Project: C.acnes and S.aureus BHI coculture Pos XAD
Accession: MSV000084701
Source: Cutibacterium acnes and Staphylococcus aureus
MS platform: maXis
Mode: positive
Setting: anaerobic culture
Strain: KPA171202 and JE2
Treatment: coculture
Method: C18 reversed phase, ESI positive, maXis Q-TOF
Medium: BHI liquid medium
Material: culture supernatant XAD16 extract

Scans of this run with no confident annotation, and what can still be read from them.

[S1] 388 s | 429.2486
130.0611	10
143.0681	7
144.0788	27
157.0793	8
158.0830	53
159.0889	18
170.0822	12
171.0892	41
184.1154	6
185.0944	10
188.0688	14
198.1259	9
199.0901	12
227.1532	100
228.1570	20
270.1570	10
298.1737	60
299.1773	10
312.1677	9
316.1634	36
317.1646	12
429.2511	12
Ion C23H33N4O4+, likely [M+H]+ of C23H32N4O4; structure open. Confidence 0.80.
Peak formulas, by exact mass: 429.2511: C23H33N4O4+ (precursor) | 316.1634: C17H22N3O3+ | 312.1677: C18H22N3O2+ | 298.1737: C14H24N3O4+ | 227.1532: C15H19N2+ | 198.1259: C14H16N+ | 170.0822: C11H10N2+• | 158.0830: C10H10N2+• | 130.0611: C4H8N3O2+

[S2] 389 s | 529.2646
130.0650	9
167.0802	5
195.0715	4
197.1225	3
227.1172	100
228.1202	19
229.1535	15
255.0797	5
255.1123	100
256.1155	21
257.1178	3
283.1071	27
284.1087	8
Ion formula probably C27H37N4O7+. This ion alone may not settle the call. Confidence 0.89.
Peak formulas, by exact mass: 283.1071: C16H15N2O3+ | 255.1123: C15H15N2O2+ | 255.0797: C19H11O+ | 229.1535: C11H21N2O3+ | 227.1172: C14H15N2O+ | 167.0802: C8H11N2O2+ | 130.0650: C9H8N+

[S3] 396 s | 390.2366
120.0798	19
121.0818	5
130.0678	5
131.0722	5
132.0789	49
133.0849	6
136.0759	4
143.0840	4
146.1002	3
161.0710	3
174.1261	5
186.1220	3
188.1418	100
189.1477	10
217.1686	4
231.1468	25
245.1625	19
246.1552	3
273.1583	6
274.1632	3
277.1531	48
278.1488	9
Ion formula probably C21H32N3O4+. Confidence 0.78.
Peak formulas, by exact mass: 278.1488: C14H20N3O3+ | 277.1531: C15H21N2O3+ | 273.1583: C16H21N2O2+ | 245.1625: C15H21N2O+ | 217.1686: C14H21N2+ | 188.1418: C13H18N+ | 174.1261: C12H16N+ | 120.0798: C8H10N+

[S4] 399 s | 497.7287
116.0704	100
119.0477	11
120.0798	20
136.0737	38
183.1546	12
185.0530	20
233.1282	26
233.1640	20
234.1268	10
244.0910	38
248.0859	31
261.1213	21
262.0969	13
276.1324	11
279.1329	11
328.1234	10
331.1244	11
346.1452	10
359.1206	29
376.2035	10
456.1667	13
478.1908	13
Fragments with one fitting formula: 120.0798 C8H10N+, 116.0704 C5H10NO2+. Often a marker: 120.0798 (phenylalanine immonium); isomers are possible. Formula: undetermined. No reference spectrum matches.

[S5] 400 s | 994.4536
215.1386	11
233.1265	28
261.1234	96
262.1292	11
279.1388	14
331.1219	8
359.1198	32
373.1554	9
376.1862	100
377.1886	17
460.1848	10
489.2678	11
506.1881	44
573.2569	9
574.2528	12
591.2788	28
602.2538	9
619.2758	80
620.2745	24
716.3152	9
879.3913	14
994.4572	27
Ion formula probably C47H64N9O15+. Confidence 0.61.
Peak formulas, by exact mass: 994.4572: C47H64N9O15+ (precursor) | 261.1234: C14H17N2O3+ | 215.1386: C10H19N2O3+

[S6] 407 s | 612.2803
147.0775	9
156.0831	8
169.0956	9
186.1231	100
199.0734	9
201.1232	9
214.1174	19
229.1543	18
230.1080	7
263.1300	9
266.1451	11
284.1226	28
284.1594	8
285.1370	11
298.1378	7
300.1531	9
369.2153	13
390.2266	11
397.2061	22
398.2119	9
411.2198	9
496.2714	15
Formula: undetermined. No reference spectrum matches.

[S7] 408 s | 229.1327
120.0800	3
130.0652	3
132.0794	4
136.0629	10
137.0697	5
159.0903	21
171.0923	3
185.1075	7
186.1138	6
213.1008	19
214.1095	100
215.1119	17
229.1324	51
Likely Aureusimine B, CC(C)c1ncc(Cc2ccccc2)[nH]c1=O (C14H16N2O, [M+H]+). Likely class: Diazines. Confidence 0.72.
Peak formulas, by exact mass: 229.1324: C14H17N2O+ (precursor) | 214.1095: C13H14N2O+• | 213.1008: C13H13N2O+ | 185.1075: C12H13N2+ | 159.0903: C10H11N2+ | 137.0697: C7H9N2O+ | 136.0629: C7H8N2O+•
Possible structures for C14H16N2O [M+H]+ (probability): Aureusimine B, CC(C)c1ncc(Cc2ccccc2)[nH]c1=O, p=0.72 | other, p=0.28

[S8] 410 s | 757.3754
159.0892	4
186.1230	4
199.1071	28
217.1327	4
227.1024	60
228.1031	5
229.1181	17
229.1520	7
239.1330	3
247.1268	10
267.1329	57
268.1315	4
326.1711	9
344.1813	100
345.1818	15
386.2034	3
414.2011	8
Ion formula probably C37H53N6O11+. Confidence 0.78.
Peak formulas, by exact mass: 414.2011: C22H28N3O5+ | 344.1813: C15H26N3O6+ | 326.1711: C15H24N3O5+ | 199.1071: C9H15N2O3+
